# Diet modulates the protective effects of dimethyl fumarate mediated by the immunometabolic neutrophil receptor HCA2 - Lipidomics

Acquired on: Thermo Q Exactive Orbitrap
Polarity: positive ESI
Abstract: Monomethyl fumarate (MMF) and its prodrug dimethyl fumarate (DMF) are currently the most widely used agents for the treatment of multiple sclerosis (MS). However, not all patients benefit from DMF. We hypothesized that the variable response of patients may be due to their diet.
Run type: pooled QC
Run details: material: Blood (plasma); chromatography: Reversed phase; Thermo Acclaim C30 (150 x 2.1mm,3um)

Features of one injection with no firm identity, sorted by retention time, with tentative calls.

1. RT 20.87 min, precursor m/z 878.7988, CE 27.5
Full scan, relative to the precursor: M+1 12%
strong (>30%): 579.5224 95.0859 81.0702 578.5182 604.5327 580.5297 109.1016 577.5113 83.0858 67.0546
Small ions: 109.1016 C8H13+, 95.0859 C7H11+, 83.0858 C6H11+, 81.0702 C6H9+, 67.0546 C5H7+.

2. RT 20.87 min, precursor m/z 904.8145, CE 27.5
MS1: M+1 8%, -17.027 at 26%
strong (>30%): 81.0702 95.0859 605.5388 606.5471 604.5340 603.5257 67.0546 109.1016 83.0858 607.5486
Ion formula probably C57H108NO6+. What was isolated is the M+2 isotope of that ion.

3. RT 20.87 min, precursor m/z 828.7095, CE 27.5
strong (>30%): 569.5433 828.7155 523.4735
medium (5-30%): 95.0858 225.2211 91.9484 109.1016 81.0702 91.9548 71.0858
Ion formula probably C51H96NaO6+. What was isolated is the M+1 isotope of that ion.

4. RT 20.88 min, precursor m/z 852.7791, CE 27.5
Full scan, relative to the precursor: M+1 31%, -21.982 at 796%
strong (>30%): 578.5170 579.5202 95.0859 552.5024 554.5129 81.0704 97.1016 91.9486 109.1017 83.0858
Small ions: 109.1017 C8H13+, 97.1016 C7H13+, 95.0859 C7H11+, 83.0858 C6H11+, 81.0704 C6H9+.

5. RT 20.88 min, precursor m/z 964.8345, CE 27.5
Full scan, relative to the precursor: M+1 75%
strong (>30%): 95.0858 [C7H11+] 81.0701 [C6H9+] 109.1018 [C8H13+] 67.0546 [C5H7+] 91.9530 121.1017 [C9H13+] 80.9483 879.7346 617.5510 [C40H73O4+] 83.0858 [C6H11+]
Ion formula probably C62H110NO6+.

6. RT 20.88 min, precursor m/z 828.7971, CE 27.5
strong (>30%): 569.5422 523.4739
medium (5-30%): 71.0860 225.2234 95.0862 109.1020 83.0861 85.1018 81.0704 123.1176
Small ions: 123.1176 C9H15+, 109.1020 C8H13+, 95.0862 C7H11+, 85.1018 C6H13+, 83.0861 C6H11+, 81.0704 C6H9+, 71.0860 C5H11+. The spectrum may be mixed.

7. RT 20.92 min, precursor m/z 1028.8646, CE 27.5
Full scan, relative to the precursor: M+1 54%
strong (>30%): 91.9501 95.0857 [C7H11+] 81.0701 [C6H9+] 91.0545 [C7H7+] 121.1016 [C9H13+] 133.1016 [C10H13+] 105.0702 [C8H9+] 681.5818 [C45H77O4+]
medium (5-30%): 119.0860 [C9H11+] 117.0703 [C9H9+]
Ion formula probably C67H114NO6+.

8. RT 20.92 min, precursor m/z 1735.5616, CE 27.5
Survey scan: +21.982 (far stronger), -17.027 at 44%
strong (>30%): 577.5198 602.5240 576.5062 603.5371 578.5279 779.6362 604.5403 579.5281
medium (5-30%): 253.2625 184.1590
The ion is C110H208NO12+. Another ion of the same compound would help confirm this. Much of the strong signal is not assigned to this ion.

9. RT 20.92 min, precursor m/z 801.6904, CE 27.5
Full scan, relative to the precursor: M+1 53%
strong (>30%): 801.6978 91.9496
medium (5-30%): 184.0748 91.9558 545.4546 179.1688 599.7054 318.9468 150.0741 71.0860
The ion is C49H94NaO6+. A better scan would help confirm this.

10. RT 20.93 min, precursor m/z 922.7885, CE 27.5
strong (>30%): 95.0858 [C7H11+] 91.9512 81.0702 [C6H9+] 67.0545 [C5H7+] 577.5203 [C37H69O4+] 109.1015 [C8H13+] 71.0858 [C5H11+] 854.7180 69.0701 [C5H9+] 922.7820 [precursor]
Ion formula probably C59H104NO6+. The spectrum may be mixed.

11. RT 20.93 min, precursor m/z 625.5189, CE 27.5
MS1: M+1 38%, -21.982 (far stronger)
strong (>30%): 95.0859 [C7H11+] 81.0702 [C6H9+] 91.9485 93.0702 [C7H9+] 91.9544 105.0705 [C8H9+] 109.1017 [C8H13+] 67.0545 [C5H7+] 133.1024 [C10H13+] 339.2890 [C21H39O3+]
C41H69O4+; most likely C41H70O5 as [M+H-H2O]+. No structure assigned. A better scan would help confirm this.

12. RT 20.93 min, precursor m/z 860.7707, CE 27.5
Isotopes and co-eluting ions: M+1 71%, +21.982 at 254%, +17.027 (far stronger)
strong (>30%): 264.2696 [C18H34N+] 91.9486 81.0700 [C6H9+] 109.1013 [C8H13+] 95.0858 [C7H11+] 83.0855 [C6H11+] 561.4841 91.9547 575.5092 [C37H67O4+] 601.5176 [C39H69O4+]
Ion formula probably C54H102NO6+.

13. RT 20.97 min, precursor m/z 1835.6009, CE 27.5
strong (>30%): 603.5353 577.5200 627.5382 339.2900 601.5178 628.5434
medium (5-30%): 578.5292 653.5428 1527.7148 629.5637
Ion formula probably C118H212NO12+. Another ion of the same compound would help confirm this. Much of the strong signal is not assigned to this ion.

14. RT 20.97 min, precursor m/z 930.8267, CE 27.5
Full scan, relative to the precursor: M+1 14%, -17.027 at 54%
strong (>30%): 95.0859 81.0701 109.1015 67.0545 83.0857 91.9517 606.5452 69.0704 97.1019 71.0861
Ion formula probably C59H110NO6+. What was isolated is the M+2 isotope of that ion.

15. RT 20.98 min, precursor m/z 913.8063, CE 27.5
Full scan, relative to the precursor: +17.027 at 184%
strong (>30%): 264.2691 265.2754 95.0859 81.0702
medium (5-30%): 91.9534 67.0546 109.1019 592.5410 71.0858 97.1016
The ion is C58H106NO6+. Likely class: Glycerolipids. What was isolated is the M+1 isotope of that ion.

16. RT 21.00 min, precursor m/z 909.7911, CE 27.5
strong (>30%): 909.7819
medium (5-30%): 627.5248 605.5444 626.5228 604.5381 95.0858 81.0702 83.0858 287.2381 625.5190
Small ions: 95.0858 C7H11+, 83.0858 C6H11+, 81.0702 C6H9+.

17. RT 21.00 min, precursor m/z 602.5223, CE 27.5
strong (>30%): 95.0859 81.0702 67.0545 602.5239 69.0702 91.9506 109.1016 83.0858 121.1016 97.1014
Ion formula probably C39H69O4+.

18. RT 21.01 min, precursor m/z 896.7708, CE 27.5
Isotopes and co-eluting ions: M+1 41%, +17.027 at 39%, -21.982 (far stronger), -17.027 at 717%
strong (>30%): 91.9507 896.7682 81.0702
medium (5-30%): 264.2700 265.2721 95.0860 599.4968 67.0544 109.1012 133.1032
Ion formula probably C57H102NO6+. A better scan would help confirm this. Much of the strong signal is not assigned to this ion.

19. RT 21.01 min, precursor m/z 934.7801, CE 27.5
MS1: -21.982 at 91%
strong (>30%): 934.7841 [precursor]
medium (5-30%): 91.9487 71.0859 [C5H11+] 629.5453 628.5290 [C40H70NO4+] 743.6186 [C47H83O6+] 81.0698 [C6H9+] 109.1014 [C8H13+] 103.8649 372.2761 [C20H38NO5+]
Ion formula probably C60H104NO6+. A better scan would help confirm this.

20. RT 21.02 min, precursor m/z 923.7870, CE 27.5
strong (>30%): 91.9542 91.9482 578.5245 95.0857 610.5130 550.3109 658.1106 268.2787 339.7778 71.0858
Ion formula probably C59H104NO6+. What was isolated is the M+1 isotope of that ion. The spectrum may be mixed.

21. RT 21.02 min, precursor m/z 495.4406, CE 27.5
strong (>30%): 95.0859 [C7H11+] 71.0858 [C5H11+] 57.0704 [C4H9+] 91.9516 109.1016 [C8H13+] 81.0702 [C6H9+] 85.1015 [C6H13+] 495.4407 [precursor] 183.1757 [C12H23O+] 83.0856 [C6H11+]
Ion formula probably C31H59O4+.

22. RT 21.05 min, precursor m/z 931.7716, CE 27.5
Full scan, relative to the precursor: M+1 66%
strong (>30%): 931.7749 [precursor]
medium (5-30%): 95.0859 [C7H11+] 81.0701 [C6H9+] 109.1014 [C8H13+] 649.5205 631.5554 632.5596 83.0856 [C6H11+] 647.5049 [C41H68NaO4+] 91.9522
Ion formula probably C59H104NaO6+.

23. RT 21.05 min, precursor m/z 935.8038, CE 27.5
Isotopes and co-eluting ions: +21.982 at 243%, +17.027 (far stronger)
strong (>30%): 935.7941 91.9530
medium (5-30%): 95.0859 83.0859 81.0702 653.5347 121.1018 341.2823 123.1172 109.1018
Small ions: 123.1172 C9H15+, 121.1018 C9H13+, 109.1018 C8H13+, 95.0859 C7H11+, 83.0859 C6H11+, 81.0702 C6H9+.

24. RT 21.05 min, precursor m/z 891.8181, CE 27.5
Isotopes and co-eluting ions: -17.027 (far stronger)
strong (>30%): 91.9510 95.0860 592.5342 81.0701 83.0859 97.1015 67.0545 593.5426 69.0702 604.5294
The ion is C56H108NO6+. Likely class: Glycerolipids. What was isolated is the M+1 isotope of that ion.

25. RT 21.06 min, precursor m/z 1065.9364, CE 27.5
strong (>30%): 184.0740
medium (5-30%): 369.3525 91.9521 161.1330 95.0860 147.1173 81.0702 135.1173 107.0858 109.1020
Small ions: 161.1330 C12H17+, 147.1173 C11H15+, 135.1173 C10H15+, 109.1020 C8H13+, 107.0858 C8H11+, 95.0860 C7H11+, 81.0702 C6H9+.

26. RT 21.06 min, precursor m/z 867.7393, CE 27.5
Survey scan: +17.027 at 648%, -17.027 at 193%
strong (>30%): 867.7411 [precursor] 91.9540 81.0702 [C6H9+] 95.0859 [C7H11+] 69.0701 [C5H9+]
medium (5-30%): 71.0860 [C5H11+] 109.1017 [C8H13+] 67.0547 [C5H7+] 529.5063 247.2422
The ion is C54H100NaO6+. Likely class: Glycerolipids. Another ion of the same compound would help confirm this.

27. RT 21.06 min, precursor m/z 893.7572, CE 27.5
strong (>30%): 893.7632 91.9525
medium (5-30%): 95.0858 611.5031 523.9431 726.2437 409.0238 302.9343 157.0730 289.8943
Ion formula probably C56H102NaO6+. A better scan would help confirm this.

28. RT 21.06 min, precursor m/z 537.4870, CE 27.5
strong (>30%): 57.0704 [C4H9+] 71.0858 [C5H11+] 85.1014 [C6H13+] 57.0340 [C3H5O+]
medium (5-30%): 95.0859 [C7H11+] 99.1171 [C7H15+] 91.9487 81.0701 [C6H9+] 109.1017 [C8H13+] 97.1016 [C7H13+]
Ion formula probably C34H65O4+. The spectrum may be mixed.

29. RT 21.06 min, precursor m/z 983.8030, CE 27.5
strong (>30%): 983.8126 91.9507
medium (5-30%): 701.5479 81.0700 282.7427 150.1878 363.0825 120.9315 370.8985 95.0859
The ion is C63H108NaO6+. A better scan would help confirm this.

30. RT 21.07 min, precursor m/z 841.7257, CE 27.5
strong (>30%): 81.0702 [C6H9+] 71.0859 [C5H11+] 85.1014 [C6H13+] 95.0860 [C7H11+] 83.0858 [C6H11+] 91.9516 69.0703 [C5H9+] 109.1014 [C8H13+] 97.1017 [C7H13+] 67.0546 [C5H7+]
Ion formula probably C52H98NaO6+.

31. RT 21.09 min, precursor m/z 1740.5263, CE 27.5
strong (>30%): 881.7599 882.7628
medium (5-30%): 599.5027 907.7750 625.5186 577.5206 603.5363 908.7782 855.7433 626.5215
The ion is C110H204NaO12+. Another ion of the same compound would help confirm this. Much of the strong signal is not assigned to this ion.

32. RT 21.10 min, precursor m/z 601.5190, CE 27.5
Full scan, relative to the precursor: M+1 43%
strong (>30%): 81.0702 [C6H9+] 95.0858 [C7H11+] 67.0546 [C5H7+] 109.1016 [C8H13+] 601.5211 [precursor] 83.0858 [C6H11+] 69.0702 [C5H9+] 121.1016 [C9H13+] 97.1016 [C7H13+] 135.1173 [C10H15+]
C39H69O4+; most likely C39H70O5 as [M+H-H2O]+. No structure assigned.

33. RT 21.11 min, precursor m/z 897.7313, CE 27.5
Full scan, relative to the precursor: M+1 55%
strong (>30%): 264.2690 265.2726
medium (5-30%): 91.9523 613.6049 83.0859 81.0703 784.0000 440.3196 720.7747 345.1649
The ion is C55H102KO6+. Another ion of the same compound would help confirm this. Much of the strong signal is not assigned to this ion.

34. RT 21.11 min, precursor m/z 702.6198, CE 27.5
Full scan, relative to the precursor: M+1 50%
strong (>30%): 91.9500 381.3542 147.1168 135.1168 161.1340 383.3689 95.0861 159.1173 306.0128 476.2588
Small ions: 161.1340 C12H17+, 159.1173 C12H15+, 95.0861 C7H11+.
